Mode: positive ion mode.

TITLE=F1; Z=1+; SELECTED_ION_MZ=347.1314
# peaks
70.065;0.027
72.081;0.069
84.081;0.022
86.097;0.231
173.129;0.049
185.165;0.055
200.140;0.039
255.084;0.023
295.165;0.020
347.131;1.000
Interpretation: By mass alone: 173.129 C8H17N2O2+, 86.097 C5H12N+, 84.081 C5H10N+, 72.081 C4H10N+, 70.065 C4H8N+. Commonly read as 86.097 (leucine or isoleucine immonium), though other structures fit. Formula candidates: C11H19N6O7+, score 0.11. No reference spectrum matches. Elutes at 32 s.

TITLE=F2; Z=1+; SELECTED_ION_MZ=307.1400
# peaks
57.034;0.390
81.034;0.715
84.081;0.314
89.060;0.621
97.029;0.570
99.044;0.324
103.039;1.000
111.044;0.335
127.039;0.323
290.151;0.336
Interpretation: Formula candidates: C14H19N4O4+, score 0.56. The first would be C14H18N4O4 as [M+H]+. Assuming C14H19N4O4+: main product ions: 127.039 C6H7O3+, 111.044 C6H7O2+, 103.039 C4H7O3+, 99.044 C5H7O2+, 97.029 C5H5O2+, 84.081 C5H10N+, 81.034 C5H5O+, 57.034 C3H5O+. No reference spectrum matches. Elutes at 37 s.

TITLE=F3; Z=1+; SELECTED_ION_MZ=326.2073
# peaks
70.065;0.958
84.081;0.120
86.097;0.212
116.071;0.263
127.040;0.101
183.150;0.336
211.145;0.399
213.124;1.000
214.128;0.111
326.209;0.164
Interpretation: Tentatively Ile-Pro-Pro, CCC(C)C(N)C(=O)N1CCCC1C(=O)N1CCCC1C(=O)O or a related isomer (C16H27N3O4, [M+H]+). Elutes at 44 s.
Chance of each structure for C16H27N3O4 [M+H]+: Ile-Pro-Pro, CCC(C)C(N)C(=O)N1CCCC1C(=O)N1CCCC1C(=O)O 0.54; Leu-Pro-Pro, CC(C)CC(N)C(=O)N1CCCC1C(=O)N1CCCC1C(=O)O 0.13; none of these 0.33
Peaks: 70.065 C4H8N+; 84.081 C5H10N+; 86.097 C5H12N+; 116.071 C5H10NO2+; 127.040 C6H7O3+; 183.150 C10H19N2O+; 211.145 C11H19N2O2+; 213.124 C10H17N2O3+; 326.209 C16H28N3O4+ precursor

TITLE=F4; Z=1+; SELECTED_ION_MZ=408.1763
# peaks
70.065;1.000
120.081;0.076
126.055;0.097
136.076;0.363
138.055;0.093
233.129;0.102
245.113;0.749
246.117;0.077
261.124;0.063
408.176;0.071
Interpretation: [M+H]+ of C19H25N3O7; probably Tyr-Pro-Glu, NC(Cc1ccc(O)cc1)C(=O)N1CCCC1C(=O)NC(CCC(=O)O)C(=O)O or a near isomer. Likely class: Polypeptides. Elutes at 44 s.
Chance of each structure for C19H25N3O7 [M+H]+: Tyr-Pro-Glu, NC(Cc1ccc(O)cc1)C(=O)N1CCCC1C(=O)NC(CCC(=O)O)C(=O)O 0.75; none of these 0.25
Peaks: 70.065 C4H8N+; 120.081 C8H10N+; 126.055 C6H8NO2+; 136.076 C8H10NO+; 138.055 C7H8NO2+; 233.129 C13H17N2O2+; 245.113 C10H17N2O5+; 261.124 C14H17N2O3+; 408.176 C19H26N3O7+ precursor

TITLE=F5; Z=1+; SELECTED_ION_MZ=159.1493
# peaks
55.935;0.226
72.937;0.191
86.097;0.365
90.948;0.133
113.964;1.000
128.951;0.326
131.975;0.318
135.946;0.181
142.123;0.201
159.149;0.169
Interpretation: Likely C3:0 Cadaverine, CCC(=O)NCCCCCN (C8H18N2O, [M+H]+). Some main peaks are unassigned, so the spectrum may be mixed. Elutes at 51 s.

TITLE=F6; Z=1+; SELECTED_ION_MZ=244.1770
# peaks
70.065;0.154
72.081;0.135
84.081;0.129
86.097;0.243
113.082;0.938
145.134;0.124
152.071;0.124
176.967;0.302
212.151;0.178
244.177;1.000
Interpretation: Best ion formula, uncertain: C10H22N5O2+. Another ion of the same compound would help confirm this. Elutes at 52 s.
Peaks: 70.065 C4H8N+; 72.081 C4H10N+; 84.081 C5H10N+; 86.097 C5H12N+; 113.082 C4H9N4+; 145.134 C7H17N2O+ (loss of C3H5N3O); 212.151 C9H18N5O+ (loss of CH4O); 244.177 C10H22N5O2+ precursor

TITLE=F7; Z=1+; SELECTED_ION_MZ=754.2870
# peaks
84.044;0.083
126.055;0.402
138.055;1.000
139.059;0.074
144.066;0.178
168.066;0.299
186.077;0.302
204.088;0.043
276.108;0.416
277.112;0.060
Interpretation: Tentatively CC(=O)NC1C(OC2C(CO)OC(O)C(NC(C)=O)C2OC(C)C(=O)O)OC(CO)C(OC2OC(CO)C(O)C(OC(C)C(=O)O)C2NC(C)=O)C1O or a related isomer (C30H49N3O20, [M+H-H2O]+). Likely class: Organooxygen compounds. Elutes at 59 s.
Chance of each structure for C30H49N3O20 [M+H-H2O]+: CC(=O)NC1C(OC2C(CO)OC(O)C(NC(C)=O)C2OC(C)C(=O)O)OC(CO)C(OC2OC(CO)C(O)C(OC(C)C(=O)O)C2NC(C)=O)C1O 0.23; none of these 0.77
Peaks: 84.044 C4H6NO+; 126.055 C6H8NO2+; 138.055 C7H8NO2+; 144.066 C6H10NO3+; 168.066 C8H10NO3+; 186.077 C8H12NO4+; 204.088 C8H14NO5+; 276.108 C11H18NO7+

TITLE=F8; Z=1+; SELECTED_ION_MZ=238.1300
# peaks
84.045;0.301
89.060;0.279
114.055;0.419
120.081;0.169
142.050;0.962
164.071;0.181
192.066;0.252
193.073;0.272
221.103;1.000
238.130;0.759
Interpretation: Best ion formula, uncertain: C10H16N5O2+. Elutes at 72 s.
Peaks: 84.045 C4H6NO+; 114.055 C5H8NO2+; 120.081 C8H10N+; 193.073 C8H9N4O2+ (loss of C2H7N); 221.103 C10H13N4O2+ (loss of NH3); 238.130 C10H16N5O2+ precursor

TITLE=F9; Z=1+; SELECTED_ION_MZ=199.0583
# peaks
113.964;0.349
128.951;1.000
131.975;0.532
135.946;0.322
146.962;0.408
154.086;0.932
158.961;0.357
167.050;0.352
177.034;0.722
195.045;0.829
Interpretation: No confident formula. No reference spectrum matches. Elutes at 73 s.

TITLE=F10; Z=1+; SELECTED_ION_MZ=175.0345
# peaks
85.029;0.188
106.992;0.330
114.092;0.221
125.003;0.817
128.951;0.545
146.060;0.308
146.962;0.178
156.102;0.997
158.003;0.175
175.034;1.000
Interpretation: No confident formula. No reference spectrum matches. Elutes at 82 s.

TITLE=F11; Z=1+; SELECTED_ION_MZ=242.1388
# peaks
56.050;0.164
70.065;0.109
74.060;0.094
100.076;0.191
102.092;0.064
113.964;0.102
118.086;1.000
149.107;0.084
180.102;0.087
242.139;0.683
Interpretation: Tentatively 3-[2-(2-methoxyphenoxy)ethylamino]propane-1,2-diol, COc1ccccc1OCCNCC(O)CO (C12H19NO4, [M+H]+). Elutes at 84 s.
Chance of each structure for C12H19NO4 [M+H]+: 3-[2-(2-methoxyphenoxy)ethylamino]propane-1,2-diol, COc1ccccc1OCCNCC(O)CO 0.61; none of these 0.39
Peaks: 56.050 C3H6N+; 70.065 C4H8N+; 74.060 C3H8NO+; 100.076 C5H10NO+; 102.092 C5H12NO+; 118.086 C5H12NO2+; 180.102 C10H14NO2+ (loss of C2H6O2); 242.139 C12H20NO4+ precursor

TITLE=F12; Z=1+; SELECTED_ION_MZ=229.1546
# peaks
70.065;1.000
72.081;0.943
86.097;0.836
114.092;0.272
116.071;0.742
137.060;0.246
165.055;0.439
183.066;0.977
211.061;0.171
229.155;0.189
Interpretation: Likely formula C11H20N2O3 ([M+H]+, ion C11H21N2O3+). Likely class: Carboxylic acids and derivatives. Elutes at 98 s.
Chance of each structure for C11H20N2O3 [M+H]+: Leucylproline, CC(C)CC(N)C(=O)N1CCCC1C(=O)O 0.20; none of these 0.80
Peaks: 70.065 C4H8N+; 72.081 C4H10N+; 86.097 C5H12N+; 114.092 C6H12NO+; 116.071 C5H10NO2+; 137.060 C8H9O2+ (loss of C3H12N2O); 229.155 C11H21N2O3+ precursor

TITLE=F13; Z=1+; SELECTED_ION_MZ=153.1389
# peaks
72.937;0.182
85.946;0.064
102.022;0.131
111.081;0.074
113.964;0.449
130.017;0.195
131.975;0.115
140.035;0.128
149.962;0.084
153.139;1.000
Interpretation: Best ion formula, uncertain: C9H17N2+. Another ion of the same compound would help confirm this. Some main peaks are unassigned, so the spectrum may be mixed. Elutes at 100 s.

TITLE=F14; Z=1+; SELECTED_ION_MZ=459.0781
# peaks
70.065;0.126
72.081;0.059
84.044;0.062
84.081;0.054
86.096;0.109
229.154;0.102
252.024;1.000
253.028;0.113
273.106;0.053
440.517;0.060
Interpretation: By mass alone: 86.096 C5H12N+, 84.081 C5H10N+, 84.044 C4H6NO+, 72.081 C4H10N+, 70.065 C4H8N+. Formula candidates: C15H21N2NaO11P+, score 0.34. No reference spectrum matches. Elutes at 117 s.

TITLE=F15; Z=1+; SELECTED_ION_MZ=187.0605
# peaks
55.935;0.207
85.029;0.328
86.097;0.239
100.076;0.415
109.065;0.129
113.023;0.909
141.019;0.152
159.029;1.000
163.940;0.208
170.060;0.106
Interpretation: Neutral losses: C2H4 to 159.029, C2H6O to 141.019. By mass alone: 141.019 C6H5O4+, 113.023 C5H5O3+, 109.065 C7H9O+, 85.029 C4H5O2+. No confident formula. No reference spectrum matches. Elutes at 118 s.

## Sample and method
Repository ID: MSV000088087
